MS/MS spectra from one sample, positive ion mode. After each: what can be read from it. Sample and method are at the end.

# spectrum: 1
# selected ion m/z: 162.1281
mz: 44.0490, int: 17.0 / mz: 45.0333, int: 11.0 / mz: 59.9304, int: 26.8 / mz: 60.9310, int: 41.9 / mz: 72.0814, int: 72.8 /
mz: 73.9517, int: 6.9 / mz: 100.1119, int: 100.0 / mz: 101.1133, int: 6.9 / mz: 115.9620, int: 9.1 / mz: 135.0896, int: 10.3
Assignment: Fragments with one fitting formula: 44.0490 C2H6N+.

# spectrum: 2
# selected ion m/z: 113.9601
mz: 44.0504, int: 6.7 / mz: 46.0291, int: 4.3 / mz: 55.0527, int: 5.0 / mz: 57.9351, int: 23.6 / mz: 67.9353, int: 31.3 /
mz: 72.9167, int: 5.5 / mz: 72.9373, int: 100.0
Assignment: Reads as inorganic or metal-containing ion.

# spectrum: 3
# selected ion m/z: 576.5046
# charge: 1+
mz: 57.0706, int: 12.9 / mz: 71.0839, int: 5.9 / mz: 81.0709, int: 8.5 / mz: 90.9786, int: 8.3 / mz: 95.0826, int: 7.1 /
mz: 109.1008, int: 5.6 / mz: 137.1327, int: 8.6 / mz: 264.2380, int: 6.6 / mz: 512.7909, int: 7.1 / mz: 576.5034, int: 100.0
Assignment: Fragments with one fitting formula: 137.1327 C10H17+, 109.1008 C8H13+, 81.0709 C6H9+, 57.0706 C4H9+.

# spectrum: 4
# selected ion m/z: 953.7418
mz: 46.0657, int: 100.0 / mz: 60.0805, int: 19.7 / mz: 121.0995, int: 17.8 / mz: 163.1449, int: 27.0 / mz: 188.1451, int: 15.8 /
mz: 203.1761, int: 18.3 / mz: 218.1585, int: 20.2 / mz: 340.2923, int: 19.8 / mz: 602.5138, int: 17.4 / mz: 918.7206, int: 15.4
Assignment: Fragments with one fitting formula: 60.0805 C3H10N+, 46.0657 C2H8N+.

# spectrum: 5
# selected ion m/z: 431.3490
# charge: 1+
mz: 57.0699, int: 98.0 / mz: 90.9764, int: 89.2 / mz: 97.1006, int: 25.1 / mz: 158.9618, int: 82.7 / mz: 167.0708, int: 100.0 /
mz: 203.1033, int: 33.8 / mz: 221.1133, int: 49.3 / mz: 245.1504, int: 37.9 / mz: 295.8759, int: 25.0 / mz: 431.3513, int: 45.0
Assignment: Fragments with one fitting formula: 97.1006 C7H13+, 57.0699 C4H9+.

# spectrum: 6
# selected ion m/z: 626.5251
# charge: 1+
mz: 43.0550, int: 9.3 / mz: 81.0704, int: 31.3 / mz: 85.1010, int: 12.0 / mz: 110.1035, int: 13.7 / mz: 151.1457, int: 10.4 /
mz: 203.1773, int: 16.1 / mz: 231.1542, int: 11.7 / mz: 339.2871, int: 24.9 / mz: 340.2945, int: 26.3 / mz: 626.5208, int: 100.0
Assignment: Fragments with one fitting formula: 85.1010 C6H13+, 81.0704 C6H9+, 43.0550 C3H7+.

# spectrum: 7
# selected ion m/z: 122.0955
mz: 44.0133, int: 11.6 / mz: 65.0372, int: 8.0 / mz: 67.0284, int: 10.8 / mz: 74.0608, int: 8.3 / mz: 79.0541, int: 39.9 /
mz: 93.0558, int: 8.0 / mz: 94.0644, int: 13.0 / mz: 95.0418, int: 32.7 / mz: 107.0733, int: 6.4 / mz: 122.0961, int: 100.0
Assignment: Tentative composition C8H12N+. This scan alone may not settle the call.

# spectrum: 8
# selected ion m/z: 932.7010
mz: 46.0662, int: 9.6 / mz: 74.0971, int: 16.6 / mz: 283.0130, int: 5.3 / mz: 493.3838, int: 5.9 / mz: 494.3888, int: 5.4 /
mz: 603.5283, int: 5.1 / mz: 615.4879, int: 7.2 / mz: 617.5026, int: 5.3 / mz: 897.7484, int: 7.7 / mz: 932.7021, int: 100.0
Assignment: Fragments with one fitting formula: 74.0971 C4H12N+, 46.0662 C2H8N+.

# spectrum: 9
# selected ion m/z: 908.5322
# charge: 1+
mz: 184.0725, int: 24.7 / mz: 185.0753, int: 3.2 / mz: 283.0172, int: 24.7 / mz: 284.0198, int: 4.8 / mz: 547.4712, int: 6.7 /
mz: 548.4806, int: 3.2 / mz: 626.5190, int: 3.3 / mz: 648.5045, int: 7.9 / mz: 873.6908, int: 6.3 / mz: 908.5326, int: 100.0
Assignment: Unknown.

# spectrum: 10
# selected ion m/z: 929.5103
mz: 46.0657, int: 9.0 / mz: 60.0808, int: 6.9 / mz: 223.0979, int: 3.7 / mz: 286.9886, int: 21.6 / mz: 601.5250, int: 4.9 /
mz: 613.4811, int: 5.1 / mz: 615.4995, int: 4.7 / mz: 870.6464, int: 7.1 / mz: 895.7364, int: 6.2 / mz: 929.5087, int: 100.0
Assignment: Fragments with one fitting formula: 60.0808 C3H10N+, 46.0657 C2H8N+.

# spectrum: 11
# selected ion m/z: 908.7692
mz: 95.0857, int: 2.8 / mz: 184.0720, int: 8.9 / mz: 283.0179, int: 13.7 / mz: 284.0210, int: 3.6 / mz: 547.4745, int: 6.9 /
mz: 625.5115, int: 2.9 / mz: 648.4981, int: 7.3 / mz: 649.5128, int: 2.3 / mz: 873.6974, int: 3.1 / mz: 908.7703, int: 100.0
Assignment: Fragments with one fitting formula: 95.0857 C7H11+.

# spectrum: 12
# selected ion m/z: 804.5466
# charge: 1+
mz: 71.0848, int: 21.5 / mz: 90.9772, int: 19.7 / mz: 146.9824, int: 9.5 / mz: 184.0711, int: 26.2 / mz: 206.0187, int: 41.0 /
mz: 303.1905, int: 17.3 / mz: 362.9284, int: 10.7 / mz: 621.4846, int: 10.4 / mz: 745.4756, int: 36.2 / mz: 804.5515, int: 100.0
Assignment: Precursor loses C3H9N to 745.4756. Fragments with one fitting formula: 71.0848 C5H11+.

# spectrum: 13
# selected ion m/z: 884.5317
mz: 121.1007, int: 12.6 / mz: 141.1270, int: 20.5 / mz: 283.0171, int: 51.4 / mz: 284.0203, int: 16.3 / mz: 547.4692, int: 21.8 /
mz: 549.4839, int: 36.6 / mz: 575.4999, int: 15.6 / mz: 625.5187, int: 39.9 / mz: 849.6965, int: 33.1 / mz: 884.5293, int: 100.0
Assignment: Fragments with one fitting formula: 121.1007 C9H13+.

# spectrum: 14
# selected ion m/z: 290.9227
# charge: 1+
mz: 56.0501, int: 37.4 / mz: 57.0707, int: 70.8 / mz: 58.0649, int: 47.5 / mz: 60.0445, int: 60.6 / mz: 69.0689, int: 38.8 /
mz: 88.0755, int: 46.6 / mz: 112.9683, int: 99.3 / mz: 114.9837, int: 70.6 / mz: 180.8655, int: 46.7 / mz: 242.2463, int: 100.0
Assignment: Fragments with one fitting formula: 88.0755 C4H10NO+, 69.0689 C5H9+, 60.0445 C2H6NO+, 58.0649 C3H8N+, 57.0707 C4H9+, 56.0501 C3H6N+.

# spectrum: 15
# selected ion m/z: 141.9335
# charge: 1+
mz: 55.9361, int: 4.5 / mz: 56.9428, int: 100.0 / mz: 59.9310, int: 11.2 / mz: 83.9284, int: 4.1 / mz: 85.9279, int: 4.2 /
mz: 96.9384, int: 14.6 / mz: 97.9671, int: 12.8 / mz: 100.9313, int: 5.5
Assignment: Reads as inorganic or metal-containing ion.

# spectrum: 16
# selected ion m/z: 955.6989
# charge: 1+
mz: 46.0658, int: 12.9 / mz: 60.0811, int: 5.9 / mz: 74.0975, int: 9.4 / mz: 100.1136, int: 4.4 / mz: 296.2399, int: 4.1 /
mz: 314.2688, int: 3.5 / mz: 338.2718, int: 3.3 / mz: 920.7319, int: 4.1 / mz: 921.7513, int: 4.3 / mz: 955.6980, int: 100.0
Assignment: Fragments with one fitting formula: 74.0975 C4H12N+, 60.0811 C3H10N+, 46.0658 C2H8N+.

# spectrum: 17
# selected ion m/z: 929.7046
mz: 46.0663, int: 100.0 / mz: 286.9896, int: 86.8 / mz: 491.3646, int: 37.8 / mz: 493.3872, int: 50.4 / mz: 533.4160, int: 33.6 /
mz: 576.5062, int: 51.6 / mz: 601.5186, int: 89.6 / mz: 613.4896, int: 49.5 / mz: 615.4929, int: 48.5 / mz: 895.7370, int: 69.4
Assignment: Fragments with one fitting formula: 46.0663 C2H8N+.

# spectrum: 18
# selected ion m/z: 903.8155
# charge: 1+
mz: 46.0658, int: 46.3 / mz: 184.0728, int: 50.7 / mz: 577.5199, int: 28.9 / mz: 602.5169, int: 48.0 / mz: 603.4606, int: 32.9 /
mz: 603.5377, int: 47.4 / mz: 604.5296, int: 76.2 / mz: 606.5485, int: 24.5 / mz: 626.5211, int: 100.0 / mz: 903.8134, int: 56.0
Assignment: Fragments with one fitting formula: 46.0658 C2H8N+.

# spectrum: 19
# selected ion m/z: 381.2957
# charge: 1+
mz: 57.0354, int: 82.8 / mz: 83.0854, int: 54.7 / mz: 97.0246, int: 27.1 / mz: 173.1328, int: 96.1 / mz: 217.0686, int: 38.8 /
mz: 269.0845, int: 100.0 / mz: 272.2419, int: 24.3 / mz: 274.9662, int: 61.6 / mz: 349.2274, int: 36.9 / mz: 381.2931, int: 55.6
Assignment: Fragments with one fitting formula: 173.1328 C13H17+, 83.0854 C6H11+.

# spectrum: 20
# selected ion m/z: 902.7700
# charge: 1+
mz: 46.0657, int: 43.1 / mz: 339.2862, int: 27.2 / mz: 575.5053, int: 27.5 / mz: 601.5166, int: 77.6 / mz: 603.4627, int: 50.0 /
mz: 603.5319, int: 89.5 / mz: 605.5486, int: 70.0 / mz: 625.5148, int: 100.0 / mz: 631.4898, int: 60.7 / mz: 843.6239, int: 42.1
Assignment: Fragments with one fitting formula: 46.0657 C2H8N+.

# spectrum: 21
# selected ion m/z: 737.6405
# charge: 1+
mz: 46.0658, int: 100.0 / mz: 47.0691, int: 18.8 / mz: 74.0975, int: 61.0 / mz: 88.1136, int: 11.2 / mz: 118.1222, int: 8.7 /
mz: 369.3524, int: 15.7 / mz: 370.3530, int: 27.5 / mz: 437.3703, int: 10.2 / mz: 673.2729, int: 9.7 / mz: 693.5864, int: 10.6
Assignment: Fragments with one fitting formula: 118.1222 C6H16NO+, 74.0975 C4H12N+, 46.0658 C2H8N+.

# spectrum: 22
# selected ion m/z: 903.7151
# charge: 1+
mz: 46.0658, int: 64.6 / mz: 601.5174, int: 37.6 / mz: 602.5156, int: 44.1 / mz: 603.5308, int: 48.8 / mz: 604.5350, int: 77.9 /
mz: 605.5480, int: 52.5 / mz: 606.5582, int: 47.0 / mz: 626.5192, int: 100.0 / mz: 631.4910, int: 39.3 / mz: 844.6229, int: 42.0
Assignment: Fragments with one fitting formula: 46.0658 C2H8N+.

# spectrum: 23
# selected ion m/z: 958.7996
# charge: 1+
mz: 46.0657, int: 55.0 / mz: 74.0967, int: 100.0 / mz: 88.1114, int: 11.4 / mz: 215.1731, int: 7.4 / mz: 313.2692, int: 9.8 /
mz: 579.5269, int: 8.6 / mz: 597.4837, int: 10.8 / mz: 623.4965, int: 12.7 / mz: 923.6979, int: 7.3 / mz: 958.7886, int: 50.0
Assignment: Fragments with one fitting formula: 88.1114 C5H14N+, 74.0967 C4H12N+, 46.0657 C2H8N+.

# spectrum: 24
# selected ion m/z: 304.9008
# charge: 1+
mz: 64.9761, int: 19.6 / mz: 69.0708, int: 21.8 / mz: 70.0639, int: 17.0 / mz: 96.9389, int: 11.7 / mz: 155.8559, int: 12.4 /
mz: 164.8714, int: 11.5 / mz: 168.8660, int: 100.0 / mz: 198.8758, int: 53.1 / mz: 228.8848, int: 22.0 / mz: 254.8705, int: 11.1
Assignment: Fragments with one fitting formula: 70.0639 C4H8N+, 69.0708 C5H9+.

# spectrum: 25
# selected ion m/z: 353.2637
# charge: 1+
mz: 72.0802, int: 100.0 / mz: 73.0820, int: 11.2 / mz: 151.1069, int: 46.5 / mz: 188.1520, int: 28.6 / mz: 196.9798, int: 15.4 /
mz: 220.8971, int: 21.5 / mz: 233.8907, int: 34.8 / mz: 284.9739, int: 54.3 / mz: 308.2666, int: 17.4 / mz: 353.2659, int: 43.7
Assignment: Fragments with one fitting formula: 151.1069 C5H15N2O3+, 72.0802 C4H10N+.

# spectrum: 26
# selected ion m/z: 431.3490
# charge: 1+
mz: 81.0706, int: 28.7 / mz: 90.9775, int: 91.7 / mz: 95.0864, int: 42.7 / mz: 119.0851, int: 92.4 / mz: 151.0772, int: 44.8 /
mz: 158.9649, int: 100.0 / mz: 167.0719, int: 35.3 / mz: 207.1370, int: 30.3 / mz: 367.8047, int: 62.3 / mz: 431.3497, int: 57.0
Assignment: Fragments with one fitting formula: 119.0851 C9H11+, 95.0864 C7H11+, 81.0706 C6H9+.

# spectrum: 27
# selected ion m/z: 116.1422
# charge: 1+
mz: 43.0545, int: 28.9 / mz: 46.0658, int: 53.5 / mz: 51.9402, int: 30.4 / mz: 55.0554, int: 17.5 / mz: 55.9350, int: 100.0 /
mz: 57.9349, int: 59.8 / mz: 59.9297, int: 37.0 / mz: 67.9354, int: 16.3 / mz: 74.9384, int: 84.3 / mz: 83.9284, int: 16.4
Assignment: Fragments with one fitting formula: 46.0658 C2H8N+, 43.0545 C3H7+.

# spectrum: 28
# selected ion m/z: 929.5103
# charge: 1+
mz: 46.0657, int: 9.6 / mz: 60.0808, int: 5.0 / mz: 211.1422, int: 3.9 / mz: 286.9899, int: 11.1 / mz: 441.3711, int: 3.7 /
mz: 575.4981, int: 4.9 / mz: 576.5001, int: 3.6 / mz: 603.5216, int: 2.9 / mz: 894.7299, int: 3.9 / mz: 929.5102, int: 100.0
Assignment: Fragments with one fitting formula: 60.0808 C3H10N+, 46.0657 C2H8N+.

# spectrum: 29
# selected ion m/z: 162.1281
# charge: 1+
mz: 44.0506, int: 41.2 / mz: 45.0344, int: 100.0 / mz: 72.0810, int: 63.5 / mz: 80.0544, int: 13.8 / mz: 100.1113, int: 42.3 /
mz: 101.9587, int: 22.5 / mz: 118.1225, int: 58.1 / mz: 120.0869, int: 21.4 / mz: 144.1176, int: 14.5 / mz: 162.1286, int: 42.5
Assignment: Precursor loses H2O to 144.1176. Fragments with one fitting formula: 44.0506 C2H6N+.

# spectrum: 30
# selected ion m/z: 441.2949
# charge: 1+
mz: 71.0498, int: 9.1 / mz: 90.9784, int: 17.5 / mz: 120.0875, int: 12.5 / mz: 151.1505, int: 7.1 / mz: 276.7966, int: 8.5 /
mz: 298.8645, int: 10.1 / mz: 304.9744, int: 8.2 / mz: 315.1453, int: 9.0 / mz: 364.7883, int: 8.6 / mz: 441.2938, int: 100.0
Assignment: Fragments with one fitting formula: 71.0498 C4H7O+.

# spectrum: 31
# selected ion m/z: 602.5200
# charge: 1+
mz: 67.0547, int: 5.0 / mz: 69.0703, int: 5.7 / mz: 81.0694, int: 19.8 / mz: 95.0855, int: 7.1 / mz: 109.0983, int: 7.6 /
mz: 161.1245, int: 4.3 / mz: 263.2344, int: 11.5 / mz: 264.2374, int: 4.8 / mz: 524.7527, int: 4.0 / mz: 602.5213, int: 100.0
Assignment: Fragments with one fitting formula: 95.0855 C7H11+, 81.0694 C6H9+, 69.0703 C5H9+, 67.0547 C5H7+.

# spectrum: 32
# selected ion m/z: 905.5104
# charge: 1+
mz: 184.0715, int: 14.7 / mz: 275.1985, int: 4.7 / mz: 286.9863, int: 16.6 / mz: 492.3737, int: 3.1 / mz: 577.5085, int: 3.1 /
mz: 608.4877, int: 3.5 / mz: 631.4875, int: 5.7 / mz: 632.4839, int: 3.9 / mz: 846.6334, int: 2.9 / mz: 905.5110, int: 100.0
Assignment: Unassigned.

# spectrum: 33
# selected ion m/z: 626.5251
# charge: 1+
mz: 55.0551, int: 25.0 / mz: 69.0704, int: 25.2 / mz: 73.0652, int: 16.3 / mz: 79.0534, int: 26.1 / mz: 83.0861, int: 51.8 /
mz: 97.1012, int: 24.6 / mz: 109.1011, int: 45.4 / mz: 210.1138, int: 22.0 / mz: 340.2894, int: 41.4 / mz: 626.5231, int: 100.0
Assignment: Fragments with one fitting formula: 109.1011 C8H13+, 97.1012 C7H13+, 83.0861 C6H11+, 73.0652 C4H9O+, 69.0704 C5H9+, 55.0551 C4H7+.

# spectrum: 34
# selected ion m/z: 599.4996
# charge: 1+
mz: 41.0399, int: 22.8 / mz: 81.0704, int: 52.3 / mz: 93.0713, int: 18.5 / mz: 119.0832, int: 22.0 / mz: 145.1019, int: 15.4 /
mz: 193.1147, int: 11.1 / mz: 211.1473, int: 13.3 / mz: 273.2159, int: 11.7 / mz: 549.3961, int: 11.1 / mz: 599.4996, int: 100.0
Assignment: Fragments with one fitting formula: 145.1019 C11H13+, 81.0704 C6H9+.

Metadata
Organism: Homo sapiens
Acquired on: 6545 Q-TOF LC/MS
Study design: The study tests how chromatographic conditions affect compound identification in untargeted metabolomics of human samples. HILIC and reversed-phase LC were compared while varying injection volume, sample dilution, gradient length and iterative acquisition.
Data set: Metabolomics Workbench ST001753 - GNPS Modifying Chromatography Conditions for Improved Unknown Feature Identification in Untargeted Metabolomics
